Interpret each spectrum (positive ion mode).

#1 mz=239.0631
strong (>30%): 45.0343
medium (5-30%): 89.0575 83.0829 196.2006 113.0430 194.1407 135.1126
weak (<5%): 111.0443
Likely formula C8H12N2O5 ([M+Na]+, ion C8H12N2NaO5+). Likely class: Carboxylic acids and derivatives. This ion alone may not settle the call. Eluted at 2353 s.
Peak formulas, by exact mass: 45.0343 = C2H5O+

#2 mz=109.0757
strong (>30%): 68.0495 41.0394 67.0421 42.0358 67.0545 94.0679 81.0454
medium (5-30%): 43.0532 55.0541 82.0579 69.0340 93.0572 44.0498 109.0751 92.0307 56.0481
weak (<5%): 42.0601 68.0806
Ion formula C6H9N2+; adduct and structure open. This scan alone may not settle the call. Eluted at 2522 s.
Peak formulas, by exact mass: 41.0394 = C3H5+; 43.0532 = C3H7+; 44.0498 = C2H6N+; 55.0541 = C4H7+; 67.0545 = C5H7+; 68.0495 = C4H6N+; 81.0454 = C4H5N2+; 93.0572 = C6H7N+•; 109.0751 = precursor

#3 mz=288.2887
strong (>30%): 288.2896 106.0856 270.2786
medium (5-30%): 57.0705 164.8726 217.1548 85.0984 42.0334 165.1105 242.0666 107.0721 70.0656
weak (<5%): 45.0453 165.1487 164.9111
Likely formula C17H37NO2 ([M+H]+, ion C17H38NO2+). Eluted at 3040 s.
Peak formulas, by exact mass: 42.0334 = C2H4N+; 57.0705 = C4H9+; 70.0656 = C4H8N+; 106.0856 = C4H12NO2+; 270.2786 = C17H36NO+; 288.2896 = precursor
Possible structures for C17H34O2 [M+NH4]+ (probability): 0.19 Methyl hexadecanoate, CCCCCCCCCCCCCCCC(=O)OC; 0.81 none of these

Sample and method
Species: Homo sapiens
Acquired on: 6545 Q-TOF LC/MS
Project: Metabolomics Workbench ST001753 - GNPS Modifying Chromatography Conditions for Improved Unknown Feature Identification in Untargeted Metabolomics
